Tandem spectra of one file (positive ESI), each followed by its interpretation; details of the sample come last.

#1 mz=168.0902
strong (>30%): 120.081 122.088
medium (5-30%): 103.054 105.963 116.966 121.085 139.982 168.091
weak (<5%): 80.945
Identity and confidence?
Small ions: 120.081 C8H10N+, 103.054 C8H7+. Possible markers: 120.081 (phenylalanine immonium). No confident formula. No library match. It comes off at 3.7 min.

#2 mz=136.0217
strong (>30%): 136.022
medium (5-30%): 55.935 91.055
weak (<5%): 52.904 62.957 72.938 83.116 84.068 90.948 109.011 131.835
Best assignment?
Likely inorganic or metal-containing ion. It comes off at 4.0 min.

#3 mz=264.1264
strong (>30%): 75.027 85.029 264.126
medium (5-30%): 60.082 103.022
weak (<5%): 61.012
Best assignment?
Ion formula C11H22NO4S+; adduct and structure open. Likely class: Fatty Acyls. It comes off at 4.5 min.
Possible structures for C11H21NO4S [M+H]+ (probability): CSCCC(=O)OC(CC(=O)[O-])C[N+](C)(C)C (30%) | none of these (70%)
Peaks: 264.126 = C11H22NO4S+ (precursor) | 103.022 = C4H7OS+ | 85.029 = C4H5O2+ | 75.027 = C3H7S+ | 61.012 = C2H5S+ | 60.082 = C3H10N+

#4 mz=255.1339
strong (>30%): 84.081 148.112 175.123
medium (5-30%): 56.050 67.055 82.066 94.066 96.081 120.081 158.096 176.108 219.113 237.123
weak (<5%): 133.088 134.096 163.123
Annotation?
Likely pyrraline, NC(CCCCn1c(C=O)ccc1CO)C(=O)O (C12H18N2O4, [M+H]+). Likely class: Carboxylic acids and derivatives. It comes off at 4.5 min.
Possible structures for C12H18N2O4 [M+H]+ (probability): pyrraline, NC(CCCCn1c(C=O)ccc1CO)C(=O)O (70%) | NC(CCCCc1cc(CO)[nH]c1C=O)C(=O)O (4%) | none of these (26%)
Peaks: 237.123 = C12H17N2O3+ | 219.113 = C12H15N2O2+ | 176.108 = C11H14NO+ | 175.123 = C11H15N2+ | 163.123 = C10H15N2+ | 158.096 = C11H12N+ | 148.112 = C10H14N+ | 134.096 = C9H12N+ | 120.081 = C8H10N+ | 96.081 = C6H10N+ | 94.066 = C6H8N+ | 84.081 = C5H10N+ | 82.066 = C5H8N+ | 67.055 = C5H7+ | 56.050 = C3H6N+

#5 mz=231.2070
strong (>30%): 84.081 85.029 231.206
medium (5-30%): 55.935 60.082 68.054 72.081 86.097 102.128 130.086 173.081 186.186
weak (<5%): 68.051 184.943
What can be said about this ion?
Ion formula probably C12H27N2O2+. This spectrum alone may not be enough to confirm it. It comes off at 4.6 min.
Possible structures for C12H26N2O2 [M+H]+ (probability): 2-amino-6-(dipropylamino)hexanoic acid, CCCN(CCC)CCCCC(N)C(=O)O (15%) | 2-amino-6-(hexylamino)hexanoic acid, CCCCCCNCCCCC(N)C(=O)O (14%) | none of these (71%)
Peaks: 231.206 = C12H27N2O2+ (precursor) | 186.186 = C11H24NO+ | 130.086 = C6H12NO2+ | 102.128 = C6H16N+ | 86.097 = C5H12N+ | 85.029 = C4H5O2+ | 84.081 = C5H10N+ | 72.081 = C4H10N+ | 60.082 = C3H10N+

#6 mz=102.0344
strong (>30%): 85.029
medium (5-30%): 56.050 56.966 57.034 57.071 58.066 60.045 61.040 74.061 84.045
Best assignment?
No confident formula. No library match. It comes off at 4.6 min.

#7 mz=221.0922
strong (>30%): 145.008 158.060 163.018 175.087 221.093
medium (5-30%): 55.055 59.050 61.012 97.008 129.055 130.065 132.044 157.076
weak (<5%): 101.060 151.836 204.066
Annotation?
Ion formula C11H13N2O3+; adduct and structure open. It comes off at 4.6 min.

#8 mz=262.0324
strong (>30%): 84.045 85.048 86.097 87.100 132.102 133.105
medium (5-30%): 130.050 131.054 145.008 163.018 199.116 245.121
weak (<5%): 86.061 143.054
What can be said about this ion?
Small ions: 84.045 C4H6NO+. Possible markers: 84.045 (glutamate or glutamine fragment). No confident formula. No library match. It comes off at 4.7 min.

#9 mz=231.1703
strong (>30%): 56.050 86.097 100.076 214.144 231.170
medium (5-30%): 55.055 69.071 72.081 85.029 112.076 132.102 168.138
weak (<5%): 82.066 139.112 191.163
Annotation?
Tentatively 2-(5-aminopentanoylamino)-4-methylpentanoic acid, CC(C)CC(NC(=O)CCCCN)C(=O)O or a related isomer (C11H22N2O3, [M+H]+). It comes off at 4.7 min.
Possible structures for C11H22N2O3 [M+H]+ (probability): 2-(5-aminopentanoylamino)-4-methylpentanoic acid, CC(C)CC(NC(=O)CCCCN)C(=O)O (56%) | none of these (44%)
Peaks: 231.170 = C11H23N2O3+ (precursor) | 214.144 = C11H20NO3+ | 139.112 = C9H15O+ | 132.102 = C6H14NO2+ | 112.076 = C6H10NO+ | 100.076 = C5H10NO+ | 86.097 = C5H12N+ | 85.029 = C4H5O2+ | 82.066 = C5H8N+ | 72.081 = C4H10N+ | 69.071 = C5H9+ | 56.050 = C3H6N+ | 55.055 = C4H7+

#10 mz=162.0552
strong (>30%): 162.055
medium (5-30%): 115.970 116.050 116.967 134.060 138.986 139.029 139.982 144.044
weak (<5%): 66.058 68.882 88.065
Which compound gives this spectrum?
C9H8NO2+; most likely C9H7NO2 as [M+H]+. No structure assigned. It comes off at 4.9 min.

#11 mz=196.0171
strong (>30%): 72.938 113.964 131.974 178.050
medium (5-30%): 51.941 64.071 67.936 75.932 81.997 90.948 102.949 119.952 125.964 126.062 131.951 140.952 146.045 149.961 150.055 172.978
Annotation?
Likely inorganic or metal-containing ion. It comes off at 4.9 min.

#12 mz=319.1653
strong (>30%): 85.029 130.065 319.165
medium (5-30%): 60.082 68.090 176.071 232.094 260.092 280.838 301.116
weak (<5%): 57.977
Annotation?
Tentatively C[N+](C)(C)CC(CC(=O)[O-])OC(=O)Cc1c[nH]c2ccccc12 (C17H22N2O4, [M+H]+). It comes off at 5.0 min.
Possible structures for C17H22N2O4 [M+H]+ (probability): C[N+](C)(C)CC(CC(=O)[O-])OC(=O)Cc1c[nH]c2ccccc12 (70%) | none of these (30%)
Peaks: 319.165 = C17H23N2O4+ (precursor) | 260.092 = C14H14NO4+ | 176.071 = C10H10NO2+ | 130.065 = C9H8N+ | 85.029 = C4H5O2+ | 60.082 = C3H10N+

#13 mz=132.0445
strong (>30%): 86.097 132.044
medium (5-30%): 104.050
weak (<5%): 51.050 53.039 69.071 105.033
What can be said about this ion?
C8H6NO+; most likely C8H5NO as [M+H]+. No structure assigned. It comes off at 5.1 min.

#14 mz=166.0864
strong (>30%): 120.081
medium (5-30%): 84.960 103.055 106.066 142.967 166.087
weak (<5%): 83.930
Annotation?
Likely Phenylalanine, NC(Cc1ccccc1)C(=O)O (C9H11NO2, [M+H]+). Likely class: Carboxylic acids and derivatives. It comes off at 5.2 min.
Possible structures for C9H11NO2 [M+H]+ (probability): Phenylalanine, NC(Cc1ccccc1)C(=O)O (77%) | none of these (23%)
Peaks: 166.087 = C9H12NO2+ (precursor) | 120.081 = C8H10N+ phenylalanine immonium | 106.066 = C7H8N+ | 103.055 = C8H7+

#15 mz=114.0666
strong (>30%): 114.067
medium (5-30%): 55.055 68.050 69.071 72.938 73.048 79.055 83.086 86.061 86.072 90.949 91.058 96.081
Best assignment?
Ion formula C4H8N3O+; adduct and structure open. This scan alone may not settle the call. It comes off at 5.2 min.

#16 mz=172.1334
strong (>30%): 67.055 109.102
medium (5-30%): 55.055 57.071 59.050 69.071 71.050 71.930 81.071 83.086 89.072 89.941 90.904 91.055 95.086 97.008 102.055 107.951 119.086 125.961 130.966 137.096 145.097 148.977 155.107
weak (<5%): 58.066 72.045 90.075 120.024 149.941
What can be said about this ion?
C9H18NO2+; most likely C9H14O2 as [M+NH4]+. No structure assigned. It comes off at 5.2 min.
Peaks: 155.107 = C9H15O2+ | 137.096 = C9H13O+ | 119.086 = C9H11+ | 109.102 = C8H13+ | 95.086 = C7H11+ | 91.055 = C7H7+ | 83.086 = C6H11+ | 81.071 = C6H9+ | 71.050 = C4H7O+ | 69.071 = C5H9+ | 67.055 = C5H7+ | 59.050 = C3H7O+ | 57.071 = C4H9+ | 55.055 = C4H7+

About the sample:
Organism or sample type: Mus musculus
MS platform: Q Exactive
Preparation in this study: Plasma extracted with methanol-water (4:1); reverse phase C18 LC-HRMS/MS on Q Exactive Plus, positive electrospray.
Strain: C57Bl/6j
Health: healthy
Treatment: prebiotic
Material: blood plasma
Extract: methanol-water (4:1)
Method: C18 positive, Q Exactive Plus
Study: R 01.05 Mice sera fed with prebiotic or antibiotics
